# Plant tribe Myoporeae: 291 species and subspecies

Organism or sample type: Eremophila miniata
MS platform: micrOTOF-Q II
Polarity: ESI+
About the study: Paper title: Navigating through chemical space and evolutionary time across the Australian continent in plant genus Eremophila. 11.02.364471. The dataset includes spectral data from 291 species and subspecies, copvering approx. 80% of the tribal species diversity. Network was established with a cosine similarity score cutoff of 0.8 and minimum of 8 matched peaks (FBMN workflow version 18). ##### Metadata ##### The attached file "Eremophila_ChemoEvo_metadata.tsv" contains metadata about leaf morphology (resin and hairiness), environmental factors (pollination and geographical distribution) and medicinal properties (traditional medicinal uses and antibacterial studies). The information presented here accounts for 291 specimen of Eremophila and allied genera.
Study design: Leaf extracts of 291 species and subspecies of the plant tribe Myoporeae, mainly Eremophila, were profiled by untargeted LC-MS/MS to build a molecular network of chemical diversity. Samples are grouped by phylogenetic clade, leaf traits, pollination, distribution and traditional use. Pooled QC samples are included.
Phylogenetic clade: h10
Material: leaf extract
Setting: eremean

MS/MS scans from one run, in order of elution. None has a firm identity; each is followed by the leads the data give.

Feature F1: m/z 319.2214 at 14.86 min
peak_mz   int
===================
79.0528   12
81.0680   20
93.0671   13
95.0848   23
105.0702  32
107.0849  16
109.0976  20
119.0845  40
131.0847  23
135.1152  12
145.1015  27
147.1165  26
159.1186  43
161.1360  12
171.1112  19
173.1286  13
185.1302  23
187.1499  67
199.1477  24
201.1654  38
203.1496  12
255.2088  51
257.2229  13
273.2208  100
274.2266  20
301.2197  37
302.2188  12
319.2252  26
Best ion formula, uncertain: C20H31O3+.
Peaks:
319.2252 = C20H31O3+ precursor
273.2208 = C19H29O+ (loss of CH2O2)
255.2088 = C19H27+ (loss of CH2O2 + H2O)
201.1654 = C15H21+
199.1477 = C15H19+
187.1499 = C14H19+
185.1302 = C14H17+
147.1165 = C11H15+
135.1152 = C10H15+
131.0847 = C10H11+
119.0845 = C9H11+
107.0849 = C8H11+
105.0702 = C8H9+
95.0848 = C7H11+
81.0680 = C6H9+
79.0528 = C6H7+

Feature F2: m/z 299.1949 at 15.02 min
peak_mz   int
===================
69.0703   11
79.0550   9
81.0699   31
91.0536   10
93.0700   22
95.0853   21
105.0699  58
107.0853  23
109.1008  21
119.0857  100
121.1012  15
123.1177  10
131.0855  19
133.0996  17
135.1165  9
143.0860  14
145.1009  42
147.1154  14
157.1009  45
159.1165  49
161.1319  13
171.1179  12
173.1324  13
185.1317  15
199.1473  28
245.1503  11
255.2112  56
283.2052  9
Best ion formula, uncertain: C18H28NaO2+. Another ion of the same compound would help confirm this.
Peaks:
245.1503 = C14H22NaO2+ (loss of C4H6)
173.1324 = C13H17+
171.1179 = C13H15+
143.0860 = C11H11+
135.1165 = C10H15+
131.0855 = C10H11+
123.1177 = C9H15+
119.0857 = C9H11+
109.1008 = C8H13+
107.0853 = C8H11+
105.0699 = C8H9+
95.0853 = C7H11+
93.0700 = C7H9+
81.0699 = C6H9+
79.0550 = C6H7+
69.0703 = C5H9+

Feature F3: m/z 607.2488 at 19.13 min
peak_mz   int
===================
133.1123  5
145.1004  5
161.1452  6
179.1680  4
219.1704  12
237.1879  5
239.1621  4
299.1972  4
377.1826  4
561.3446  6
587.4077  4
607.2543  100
Best ion formula, uncertain: C32H40NaO10+. This scan alone may not settle the call.

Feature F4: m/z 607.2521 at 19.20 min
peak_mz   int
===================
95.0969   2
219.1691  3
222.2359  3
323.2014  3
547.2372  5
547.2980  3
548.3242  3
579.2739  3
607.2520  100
Best ion formula, uncertain: C32H40NaO10+. This scan alone may not settle the call.
Peaks:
607.2520 = C32H40NaO10+ precursor
547.2372 = C32H35O8+ (loss of H5NaO2)
219.1691 = C13H24NaO+

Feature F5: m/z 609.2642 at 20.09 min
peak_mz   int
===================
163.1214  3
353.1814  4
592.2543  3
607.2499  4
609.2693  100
Best ion formula, uncertain: C32H42NaO10+. This scan alone may not settle the call.

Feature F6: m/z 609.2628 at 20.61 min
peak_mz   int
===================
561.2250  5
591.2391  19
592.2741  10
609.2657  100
Best ion formula, uncertain: C32H42NaO10+. This scan alone may not settle the call.

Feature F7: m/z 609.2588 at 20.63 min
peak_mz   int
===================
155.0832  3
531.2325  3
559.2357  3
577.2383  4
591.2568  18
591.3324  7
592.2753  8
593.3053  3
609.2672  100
Best ion formula, uncertain: C32H42NaO10+. This scan alone may not settle the call.
Peaks:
609.2672 = C32H42NaO10+ precursor
591.2568 = C32H40NaO9+ (loss of H2O)
577.2383 = C31H38NaO9+ (loss of CH4O)

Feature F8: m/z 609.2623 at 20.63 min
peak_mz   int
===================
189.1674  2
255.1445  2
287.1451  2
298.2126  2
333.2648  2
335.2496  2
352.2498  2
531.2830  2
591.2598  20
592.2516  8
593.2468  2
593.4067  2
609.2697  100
Best ion formula, uncertain: C32H42NaO10+. This scan alone may not settle the call.
Peaks:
609.2697 = C32H42NaO10+ precursor
591.2598 = C32H40NaO9+ (loss of H2O)
255.1445 = C10H23O7+

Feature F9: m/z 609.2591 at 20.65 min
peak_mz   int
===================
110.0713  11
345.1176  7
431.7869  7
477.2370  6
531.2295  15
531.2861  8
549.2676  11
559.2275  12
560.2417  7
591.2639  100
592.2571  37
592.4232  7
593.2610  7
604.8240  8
Best ion formula, uncertain: C32H42NaO10+. This scan alone may not settle the call.

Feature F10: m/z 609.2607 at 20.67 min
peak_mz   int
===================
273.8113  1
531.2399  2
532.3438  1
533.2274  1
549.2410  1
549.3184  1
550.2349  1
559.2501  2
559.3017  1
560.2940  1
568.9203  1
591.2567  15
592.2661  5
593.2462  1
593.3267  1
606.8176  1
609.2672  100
Best ion formula, uncertain: C32H42NaO10+. This scan alone may not settle the call.
Peaks:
609.2672 = C32H42NaO10+ precursor
591.2567 = C32H40NaO9+ (loss of H2O)
549.2410 = C30H38NaO8+ (loss of C2H4O2)

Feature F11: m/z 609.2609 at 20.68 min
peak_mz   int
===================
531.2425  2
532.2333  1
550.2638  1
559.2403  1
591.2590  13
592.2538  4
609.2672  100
Best ion formula, uncertain: C32H42NaO10+. This scan alone may not settle the call.
Peaks:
609.2672 = C32H42NaO10+ precursor
591.2590 = C32H40NaO9+ (loss of H2O)
531.2425 = C32H35O7+ (loss of H7NaO3)

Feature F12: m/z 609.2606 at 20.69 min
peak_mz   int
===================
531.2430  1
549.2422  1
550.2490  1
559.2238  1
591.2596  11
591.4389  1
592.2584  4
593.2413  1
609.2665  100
Best ion formula, uncertain: C32H42NaO10+. This scan alone may not settle the call.
Peaks:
609.2665 = C32H42NaO10+ precursor
593.2413 = C31H38NaO10+ (loss of CH4)
591.2596 = C32H40NaO9+ (loss of H2O)
549.2422 = C30H38NaO8+ (loss of C2H4O2)
531.2430 = C32H35O7+ (loss of H7NaO3)

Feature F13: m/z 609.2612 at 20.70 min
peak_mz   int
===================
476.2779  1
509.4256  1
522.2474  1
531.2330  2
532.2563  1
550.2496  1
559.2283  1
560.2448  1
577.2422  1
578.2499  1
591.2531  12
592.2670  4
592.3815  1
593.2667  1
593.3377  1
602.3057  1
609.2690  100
Best ion formula, uncertain: C32H42NaO10+. This scan alone may not settle the call.
Peaks:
609.2690 = C32H42NaO10+ precursor
591.2531 = C32H40NaO9+ (loss of H2O)
577.2422 = C31H38NaO9+ (loss of CH4O)

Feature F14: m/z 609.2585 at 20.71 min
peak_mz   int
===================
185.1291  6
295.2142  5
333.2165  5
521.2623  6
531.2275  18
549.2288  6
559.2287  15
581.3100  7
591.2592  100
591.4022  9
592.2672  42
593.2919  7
Best ion formula, uncertain: C32H42NaO10+. This scan alone may not settle the call.
Peaks:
591.2592 = C32H40NaO9+ (loss of H2O)
531.2275 = C28H35O10+ (loss of C4H7Na)
333.2165 = C22H30NaO+
295.2142 = C14H31O6+

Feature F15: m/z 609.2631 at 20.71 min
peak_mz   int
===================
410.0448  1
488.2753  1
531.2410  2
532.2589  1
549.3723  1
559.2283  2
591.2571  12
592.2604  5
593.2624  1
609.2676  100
Best ion formula, uncertain: C32H42NaO10+. This scan alone may not settle the call.
Peaks:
609.2676 = C32H42NaO10+ precursor
591.2571 = C32H40NaO9+ (loss of H2O)

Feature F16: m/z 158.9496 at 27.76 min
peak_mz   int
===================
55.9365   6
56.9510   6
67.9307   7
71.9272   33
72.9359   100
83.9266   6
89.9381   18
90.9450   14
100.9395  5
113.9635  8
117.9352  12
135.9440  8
Reads as inorganic or metal-containing ion.
